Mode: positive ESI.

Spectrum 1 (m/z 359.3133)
81.069 36 C6H9+
95.083 11
97.101 17 C7H13+
99.121 20
111.117 20 C8H15+
137.137 22
153.165 14
170.105 9
179.036 10
229.185 12
249.097 10
265.253 22 C18H33O+ (C3H10O3 lost)
267.266 91 C18H35O+ (C3H8O3 lost)
268.264 20
269.278 9
285.270 24
294.192 9
335.677 12
341.306 100 C21H41O3+ (H2O lost)
342.310 32
343.311 9
357.254 9
Annotation: A weak lead: MG 18:0, C21H42O4, [M+H]+. Estimated probability 0.56. It comes off at 10.7 min.

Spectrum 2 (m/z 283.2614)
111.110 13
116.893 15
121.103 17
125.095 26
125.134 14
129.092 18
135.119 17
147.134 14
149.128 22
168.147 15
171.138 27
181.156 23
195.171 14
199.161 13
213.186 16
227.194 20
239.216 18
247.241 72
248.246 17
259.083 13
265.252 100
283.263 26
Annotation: Composition C18H35O2+; not identified further. It comes off at 10.6 min.

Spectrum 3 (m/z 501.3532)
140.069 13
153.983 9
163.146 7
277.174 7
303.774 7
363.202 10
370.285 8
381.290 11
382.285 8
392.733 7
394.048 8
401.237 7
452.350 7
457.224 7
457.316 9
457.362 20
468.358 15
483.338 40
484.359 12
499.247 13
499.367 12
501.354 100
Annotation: Best ion formula, uncertain: C31H49O5+. This scan alone may not settle the call. It comes off at 10.5 min.

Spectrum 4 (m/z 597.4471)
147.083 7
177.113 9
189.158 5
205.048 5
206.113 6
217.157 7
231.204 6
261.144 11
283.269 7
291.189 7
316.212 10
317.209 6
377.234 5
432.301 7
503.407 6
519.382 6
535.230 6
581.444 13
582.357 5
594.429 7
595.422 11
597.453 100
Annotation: Best ion formula, uncertain: C38H61O5+. This scan alone may not settle the call. It comes off at 11.4 min.

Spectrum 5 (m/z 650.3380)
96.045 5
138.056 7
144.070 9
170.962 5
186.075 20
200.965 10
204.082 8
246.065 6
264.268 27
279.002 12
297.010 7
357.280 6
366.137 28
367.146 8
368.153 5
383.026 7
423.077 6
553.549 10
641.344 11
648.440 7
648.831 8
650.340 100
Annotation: By mass alone: 96.045 C5H6NO+. It comes off at 11.1 min.

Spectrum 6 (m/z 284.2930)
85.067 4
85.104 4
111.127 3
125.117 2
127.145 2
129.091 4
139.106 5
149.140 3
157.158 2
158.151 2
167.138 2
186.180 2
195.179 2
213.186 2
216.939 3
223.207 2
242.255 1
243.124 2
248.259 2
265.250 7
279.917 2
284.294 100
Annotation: Best ion formula, uncertain: C18H38NO+. It comes off at 10.5 min.

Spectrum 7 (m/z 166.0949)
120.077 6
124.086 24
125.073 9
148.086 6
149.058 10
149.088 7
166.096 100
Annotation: Best ion formula, uncertain: C6H13N3NaO+. This scan alone may not settle the call. It comes off at 10.8 min.

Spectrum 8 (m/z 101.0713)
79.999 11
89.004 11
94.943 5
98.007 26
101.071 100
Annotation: Best ion formula, uncertain: C4H9N2O+. It comes off at 11.4 min.

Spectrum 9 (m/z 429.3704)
115.057 6
120.084 6
154.999 4
159.118 4 C12H15+
165.091 100 C10H13O2+
166.091 31
197.197 5
205.127 5
271.175 5
427.264 5
429.366 17
Annotation: Composition C29H49O2+; not identified further. This scan alone may not settle the call. Estimated probability 0.97. It comes off at 11.2 min.

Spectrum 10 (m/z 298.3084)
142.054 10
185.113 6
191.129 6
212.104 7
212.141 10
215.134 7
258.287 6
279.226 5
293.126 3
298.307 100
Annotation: Best ion formula, uncertain: C19H40NO+. It comes off at 11.3 min.

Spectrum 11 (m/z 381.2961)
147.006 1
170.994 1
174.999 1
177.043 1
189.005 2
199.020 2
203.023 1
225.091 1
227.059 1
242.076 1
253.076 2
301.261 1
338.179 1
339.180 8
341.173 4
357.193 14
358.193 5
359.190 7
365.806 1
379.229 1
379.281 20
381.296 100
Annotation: Best ion formula, uncertain: C21H42NaO4+. This scan alone may not settle the call. It comes off at 10.6 min.

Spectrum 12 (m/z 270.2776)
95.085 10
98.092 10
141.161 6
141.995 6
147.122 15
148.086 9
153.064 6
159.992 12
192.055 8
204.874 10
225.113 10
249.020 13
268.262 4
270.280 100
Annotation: Best ion formula, uncertain: C17H36NO+. This scan alone may not settle the call. It comes off at 11.1 min.

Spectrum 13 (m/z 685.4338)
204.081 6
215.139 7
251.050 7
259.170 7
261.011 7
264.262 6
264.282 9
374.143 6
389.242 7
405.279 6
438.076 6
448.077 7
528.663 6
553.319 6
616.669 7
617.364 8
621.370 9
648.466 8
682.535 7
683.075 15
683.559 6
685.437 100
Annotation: Best ion formula, uncertain: C42H63NaO4P+. Another ion of the same compound would help confirm this. It comes off at 11.1 min.

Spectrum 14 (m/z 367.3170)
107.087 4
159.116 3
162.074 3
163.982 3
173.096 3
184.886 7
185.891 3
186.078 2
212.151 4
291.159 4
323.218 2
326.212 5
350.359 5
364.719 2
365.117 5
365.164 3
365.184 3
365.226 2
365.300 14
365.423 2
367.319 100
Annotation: Best ion formula, uncertain: C21H44NaO3+. This scan alone may not settle the call. It comes off at 11.3 min.

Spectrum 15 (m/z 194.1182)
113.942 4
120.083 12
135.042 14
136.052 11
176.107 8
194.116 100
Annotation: Ion C11H16NO2+, likely [M+H]+ of C11H15NO2; structure open. It comes off at 11.1 min.

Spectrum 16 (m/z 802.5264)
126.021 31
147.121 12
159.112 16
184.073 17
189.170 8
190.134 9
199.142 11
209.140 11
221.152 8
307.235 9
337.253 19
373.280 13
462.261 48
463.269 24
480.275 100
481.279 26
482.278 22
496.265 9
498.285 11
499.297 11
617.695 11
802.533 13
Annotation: Not annotated. It comes off at 11.0 min.

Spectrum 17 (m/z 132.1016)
86.097 100 C5H12N+ (CH2O2 lost)
132.101 74 C6H14NO2+ precursor
Annotation: Tentatively Leucine, CC(C)CC(N)C(=O)O or a related isomer (C6H13NO2, [M+H]+). Estimated probability 0.63. It comes off at 11.2 min.
Ranked candidates for C6H13NO2 [M+H]+: Leucine, CC(C)CC(N)C(=O)O: 0.63 | Isoleucine, CCC(C)C(N)C(=O)O: 0.06 | something else: 0.31

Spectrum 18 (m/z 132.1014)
86.097 100 C5H12N+ (CH2O2 lost)
109.019 5
132.102 99 C6H14NO2+ precursor
Annotation: Ion C6H14NO2+, likely [M+H]+ of C6H13NO2; structure open. Likely class: Carboxylic acids and derivatives. This scan alone may not settle the call. Estimated probability 0.93. It comes off at 10.7 min.
Ranked candidates for C6H13NO2 [M+H]+: Leucine, CC(C)CC(N)C(=O)O: 0.45 | Isoleucine, CCC(C)C(N)C(=O)O: 0.09 | something else: 0.46

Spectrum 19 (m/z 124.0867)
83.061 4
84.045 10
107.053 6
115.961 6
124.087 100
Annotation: Best ion formula, uncertain: C6H10N3+. This scan alone may not settle the call. It comes off at 11.2 min.

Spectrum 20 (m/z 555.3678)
121.103 19
137.064 12
165.086 11
169.053 11
181.083 16
197.080 100 C10H13O4+
215.177 14 C16H23+
223.153 11 C10H23O5+
227.113 13
231.099 12 C14H15O3+
239.107 15 C16H15O2+
243.137 13 C16H19O2+
273.103 12
307.255 12
359.295 18 C24H39O2+
375.304 16 C28H39+
450.421 13
461.417 13
537.995 13
552.436 24
553.420 14
555.361 55 C34H51O6+ precursor
Annotation: Best ion formula, uncertain: C34H51O6+. Estimated probability 0.61. It comes off at 11.1 min.

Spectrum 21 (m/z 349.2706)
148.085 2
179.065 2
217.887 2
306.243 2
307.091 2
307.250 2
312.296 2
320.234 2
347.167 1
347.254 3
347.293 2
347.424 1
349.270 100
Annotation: Best ion formula, uncertain: C22H37O3+. This scan alone may not settle the call. It comes off at 10.7 min.

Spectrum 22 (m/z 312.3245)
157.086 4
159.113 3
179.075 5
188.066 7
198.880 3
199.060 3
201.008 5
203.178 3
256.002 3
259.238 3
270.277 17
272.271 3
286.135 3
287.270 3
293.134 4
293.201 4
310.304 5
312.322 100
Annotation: Best ion formula, uncertain: C20H42NO+. This scan alone may not settle the call. It comes off at 11.1 min.

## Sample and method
Species: Mus musculus
Mass spectrometer: maXis
Material: feces
Extract: ethanol-water (9:1)
Treatment: high-fat diet
Genotype: Pigr knockout
Strain: C57Bl/6
Method: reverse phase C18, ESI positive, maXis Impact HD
Antibiotics: none
Health: T1d, NASH driven HCC
Time: 6 months
Title: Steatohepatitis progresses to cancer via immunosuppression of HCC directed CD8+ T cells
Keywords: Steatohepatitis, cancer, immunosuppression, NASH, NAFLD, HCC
